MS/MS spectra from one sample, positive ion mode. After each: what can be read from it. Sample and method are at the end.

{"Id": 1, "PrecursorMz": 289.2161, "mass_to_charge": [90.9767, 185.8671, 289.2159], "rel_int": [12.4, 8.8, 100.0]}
Ion formula probably C19H29O2+. This scan alone may not settle the call. The spectrum may be mixed. tR 3.1 min. CE 23.

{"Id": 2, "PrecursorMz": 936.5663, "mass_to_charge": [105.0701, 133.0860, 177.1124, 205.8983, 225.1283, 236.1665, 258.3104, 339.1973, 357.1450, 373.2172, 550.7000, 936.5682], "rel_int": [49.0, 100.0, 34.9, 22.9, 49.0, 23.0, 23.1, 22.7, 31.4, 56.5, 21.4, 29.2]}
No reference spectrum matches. No confident formula. tR 3.2 min. CE 23.

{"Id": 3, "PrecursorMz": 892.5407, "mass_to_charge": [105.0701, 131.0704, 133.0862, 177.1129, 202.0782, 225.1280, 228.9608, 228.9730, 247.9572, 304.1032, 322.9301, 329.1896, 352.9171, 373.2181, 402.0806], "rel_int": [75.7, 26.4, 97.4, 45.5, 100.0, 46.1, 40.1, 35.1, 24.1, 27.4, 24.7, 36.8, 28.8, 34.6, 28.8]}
Ion formula probably C48H78NO14+. This scan alone may not settle the call. tR 3.3 min. CE 23.
Peaks:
  402.0806 C19H16NO9+
  329.1896 C24H25O+
  304.1032 C12H18NO8+
  225.1280 C16H17O+
  202.0782 C16H10+•
  131.0704 C6H11O3+
  105.0701 C8H9+

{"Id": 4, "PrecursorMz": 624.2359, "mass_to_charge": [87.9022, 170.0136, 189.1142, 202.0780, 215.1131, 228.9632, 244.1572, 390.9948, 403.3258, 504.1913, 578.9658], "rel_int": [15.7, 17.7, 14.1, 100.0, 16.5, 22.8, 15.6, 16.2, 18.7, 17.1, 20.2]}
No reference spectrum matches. Ranked ion formulas (unconfirmed): C30H37F3N3O6S+, score 0.21. tR 3.4 min. CE 23.

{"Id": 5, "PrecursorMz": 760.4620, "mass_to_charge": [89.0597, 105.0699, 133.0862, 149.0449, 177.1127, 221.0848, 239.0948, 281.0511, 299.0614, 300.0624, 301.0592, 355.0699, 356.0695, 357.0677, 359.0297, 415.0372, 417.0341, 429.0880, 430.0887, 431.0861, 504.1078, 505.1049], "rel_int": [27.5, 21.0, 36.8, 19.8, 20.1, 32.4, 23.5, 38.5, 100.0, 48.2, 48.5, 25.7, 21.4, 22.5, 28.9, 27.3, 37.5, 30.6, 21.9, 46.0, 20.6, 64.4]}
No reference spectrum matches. No confident formula. The spectrum may be mixed. tR 3.5 min. CE 23.

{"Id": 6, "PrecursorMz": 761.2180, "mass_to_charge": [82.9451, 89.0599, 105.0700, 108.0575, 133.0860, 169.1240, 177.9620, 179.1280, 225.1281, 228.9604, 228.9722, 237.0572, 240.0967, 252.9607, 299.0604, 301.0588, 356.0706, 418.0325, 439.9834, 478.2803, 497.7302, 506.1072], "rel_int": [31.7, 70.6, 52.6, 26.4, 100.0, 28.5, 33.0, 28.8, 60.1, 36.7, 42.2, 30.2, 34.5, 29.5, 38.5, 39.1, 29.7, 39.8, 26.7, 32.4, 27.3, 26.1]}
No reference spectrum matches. No confident formula. tR 3.5 min. CE 23.

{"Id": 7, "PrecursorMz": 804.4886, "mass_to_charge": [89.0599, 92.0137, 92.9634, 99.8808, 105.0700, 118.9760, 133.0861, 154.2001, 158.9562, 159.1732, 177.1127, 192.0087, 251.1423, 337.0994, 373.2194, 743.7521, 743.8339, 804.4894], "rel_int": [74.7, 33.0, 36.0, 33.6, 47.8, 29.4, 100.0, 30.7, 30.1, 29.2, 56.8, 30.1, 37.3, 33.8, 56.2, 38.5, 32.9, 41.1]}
Ion formula probably C44H70NO12+. tR 3.6 min. CE 23.
Peaks:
  804.4894 C44H70NO12+ (precursor)
  337.0994 C12H19NO10+•
  251.1423 C18H19O+
  105.0700 C8H9+

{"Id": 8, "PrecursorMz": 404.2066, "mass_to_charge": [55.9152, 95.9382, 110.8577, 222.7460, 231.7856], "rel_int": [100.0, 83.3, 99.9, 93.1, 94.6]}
Ion formula probably C22H30NO6+. Much of the strong signal is not assigned to this ion. tR 3.6 min. CE 23.

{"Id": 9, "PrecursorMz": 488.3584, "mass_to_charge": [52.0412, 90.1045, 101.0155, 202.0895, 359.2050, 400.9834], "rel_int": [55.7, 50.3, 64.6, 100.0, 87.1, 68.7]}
Ion formula probably C26H50NO7+. This scan alone may not settle the call. Much of the strong signal is not assigned to this ion. tR 3.8 min. CE 23.

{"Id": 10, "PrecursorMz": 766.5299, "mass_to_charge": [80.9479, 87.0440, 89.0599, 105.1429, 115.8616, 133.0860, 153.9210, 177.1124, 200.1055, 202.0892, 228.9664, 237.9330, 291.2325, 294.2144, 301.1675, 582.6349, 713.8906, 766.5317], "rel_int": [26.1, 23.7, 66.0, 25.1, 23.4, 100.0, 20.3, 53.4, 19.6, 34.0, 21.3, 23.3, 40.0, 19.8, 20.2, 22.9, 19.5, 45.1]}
Ion formula probably C39H76NO13+. tR 4.0 min. CE 23.
Peaks:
  766.5317 C39H76NO13+ (precursor)
  301.1675 C18H23NO3+•
  291.2325 C19H31O2+
  177.1124 C8H17O4+
  133.0860 C6H13O3+
  89.0599 C4H9O2+
  87.0440 C4H7O2+

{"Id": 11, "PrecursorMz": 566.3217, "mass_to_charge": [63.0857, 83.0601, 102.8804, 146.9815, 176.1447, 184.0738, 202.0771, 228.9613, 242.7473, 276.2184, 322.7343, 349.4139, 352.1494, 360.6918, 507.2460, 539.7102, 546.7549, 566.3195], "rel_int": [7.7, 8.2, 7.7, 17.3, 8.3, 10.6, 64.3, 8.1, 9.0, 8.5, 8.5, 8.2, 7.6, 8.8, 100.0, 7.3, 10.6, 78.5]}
Composition C28H50NNaO7P+; not identified further. This scan alone may not settle the call. tR 4.2 min. CE 23.

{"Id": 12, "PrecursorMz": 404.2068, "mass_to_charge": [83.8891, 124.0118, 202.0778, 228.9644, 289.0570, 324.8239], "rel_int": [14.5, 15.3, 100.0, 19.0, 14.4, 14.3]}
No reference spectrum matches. Ranked ion formulas (unconfirmed): C22H30NO6+, score 0.33. tR 4.2 min. CE 23.

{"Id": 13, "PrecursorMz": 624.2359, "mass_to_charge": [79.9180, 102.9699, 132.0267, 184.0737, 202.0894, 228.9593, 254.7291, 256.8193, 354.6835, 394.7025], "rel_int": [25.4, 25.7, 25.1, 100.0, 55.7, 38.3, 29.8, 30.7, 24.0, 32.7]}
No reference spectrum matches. Ranked ion formulas (unconfirmed): C30H37F3N3O6S+, score 0.15. tR 4.3 min. CE 23.

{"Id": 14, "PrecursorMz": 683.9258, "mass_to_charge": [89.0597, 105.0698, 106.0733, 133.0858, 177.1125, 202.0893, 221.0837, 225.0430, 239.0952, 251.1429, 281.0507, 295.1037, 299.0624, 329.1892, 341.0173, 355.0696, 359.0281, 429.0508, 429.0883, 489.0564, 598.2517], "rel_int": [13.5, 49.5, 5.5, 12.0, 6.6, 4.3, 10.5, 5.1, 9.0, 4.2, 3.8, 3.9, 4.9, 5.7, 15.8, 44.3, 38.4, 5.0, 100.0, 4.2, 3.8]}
Likely siloxane background ion. The spectrum may be mixed. tR 4.3 min. CE 23.

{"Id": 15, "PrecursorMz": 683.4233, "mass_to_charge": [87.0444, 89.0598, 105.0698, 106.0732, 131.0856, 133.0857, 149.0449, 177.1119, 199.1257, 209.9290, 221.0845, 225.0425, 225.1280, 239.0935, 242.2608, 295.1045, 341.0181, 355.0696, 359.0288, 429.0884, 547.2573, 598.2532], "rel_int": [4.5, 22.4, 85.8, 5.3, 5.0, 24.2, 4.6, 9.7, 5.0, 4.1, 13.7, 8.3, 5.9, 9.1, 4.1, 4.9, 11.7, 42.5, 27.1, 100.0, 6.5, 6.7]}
Likely siloxane background ion. tR 4.3 min. CE 23.

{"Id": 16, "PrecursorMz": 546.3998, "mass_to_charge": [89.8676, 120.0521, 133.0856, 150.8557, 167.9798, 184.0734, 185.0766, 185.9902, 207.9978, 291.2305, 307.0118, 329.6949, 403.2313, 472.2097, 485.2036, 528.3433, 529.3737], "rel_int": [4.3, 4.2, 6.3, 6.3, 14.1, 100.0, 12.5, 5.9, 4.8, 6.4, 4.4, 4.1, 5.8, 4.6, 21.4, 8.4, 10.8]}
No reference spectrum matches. No confident formula. The spectrum may be mixed. tR 4.3 min. CE 23.

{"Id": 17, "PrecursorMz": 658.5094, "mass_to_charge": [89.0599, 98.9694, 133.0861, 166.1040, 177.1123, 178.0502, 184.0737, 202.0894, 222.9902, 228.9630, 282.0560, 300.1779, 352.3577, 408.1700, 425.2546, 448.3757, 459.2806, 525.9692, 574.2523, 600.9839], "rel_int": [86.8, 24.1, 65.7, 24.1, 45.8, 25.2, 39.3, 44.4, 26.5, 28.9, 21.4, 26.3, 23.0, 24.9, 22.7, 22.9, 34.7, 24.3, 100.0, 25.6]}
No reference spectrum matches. No confident formula. tR 4.4 min. CE 23.

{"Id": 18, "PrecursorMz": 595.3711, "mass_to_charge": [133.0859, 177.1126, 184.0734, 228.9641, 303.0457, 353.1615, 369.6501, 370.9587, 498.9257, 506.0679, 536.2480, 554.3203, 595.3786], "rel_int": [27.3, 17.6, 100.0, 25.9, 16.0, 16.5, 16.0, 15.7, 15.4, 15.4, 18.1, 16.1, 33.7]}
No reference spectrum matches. Ranked ion formulas (unconfirmed): C27H55N4O8S+, score 0.25. The spectrum may be mixed. tR 4.4 min. CE 23.

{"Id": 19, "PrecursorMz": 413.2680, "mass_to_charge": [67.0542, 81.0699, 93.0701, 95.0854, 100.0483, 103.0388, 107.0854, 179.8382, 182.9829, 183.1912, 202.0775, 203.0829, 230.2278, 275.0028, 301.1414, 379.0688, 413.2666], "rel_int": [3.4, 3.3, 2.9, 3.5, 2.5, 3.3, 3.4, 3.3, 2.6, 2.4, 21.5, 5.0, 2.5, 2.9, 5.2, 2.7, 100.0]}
Ion formula probably C26H37O4+. This scan alone may not settle the call. tR 4.4 min. CE 23.
Peaks:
  413.2666 C26H37O4+ (precursor)
  202.0775 C16H10+•
  107.0854 C8H11+
  103.0388 C4H7O3+
  95.0854 C7H11+
  93.0701 C7H9+
  81.0699 C6H9+
  67.0542 C5H7+

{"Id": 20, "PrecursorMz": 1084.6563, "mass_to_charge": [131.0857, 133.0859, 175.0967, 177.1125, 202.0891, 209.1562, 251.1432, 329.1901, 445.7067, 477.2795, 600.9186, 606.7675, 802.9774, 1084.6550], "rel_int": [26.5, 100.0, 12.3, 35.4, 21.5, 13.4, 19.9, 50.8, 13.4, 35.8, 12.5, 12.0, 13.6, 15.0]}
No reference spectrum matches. No confident formula. tR 4.5 min. CE 23.

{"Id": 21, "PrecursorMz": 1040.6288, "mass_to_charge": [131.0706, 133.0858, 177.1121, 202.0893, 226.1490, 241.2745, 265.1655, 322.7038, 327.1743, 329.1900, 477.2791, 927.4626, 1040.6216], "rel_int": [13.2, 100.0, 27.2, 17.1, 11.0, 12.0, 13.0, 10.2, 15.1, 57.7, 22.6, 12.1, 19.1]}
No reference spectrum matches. No confident formula. tR 4.5 min. CE 23.

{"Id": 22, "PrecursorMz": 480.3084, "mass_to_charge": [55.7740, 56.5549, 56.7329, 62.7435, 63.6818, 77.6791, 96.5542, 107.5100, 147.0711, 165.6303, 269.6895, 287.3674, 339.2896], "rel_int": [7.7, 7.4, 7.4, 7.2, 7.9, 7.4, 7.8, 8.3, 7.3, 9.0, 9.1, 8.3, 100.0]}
Composition C23H47NO7P+; not identified further. Class: Glycerophospholipids. This scan alone may not settle the call. tR 4.5 min. CE 23.
Peaks:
  339.2896 C21H39O3+ (loss of C2H8NO4P)

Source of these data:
Sample origin: Homo sapiens
MS platform: Thermo Orbitrap Exploris 240
Sample: strain: HFF-hTERT fibroblasts; time: 24 hours post infection; material: cultured fibroblast cells; treatment: mock infection; infection status: Uninfected
Dataset: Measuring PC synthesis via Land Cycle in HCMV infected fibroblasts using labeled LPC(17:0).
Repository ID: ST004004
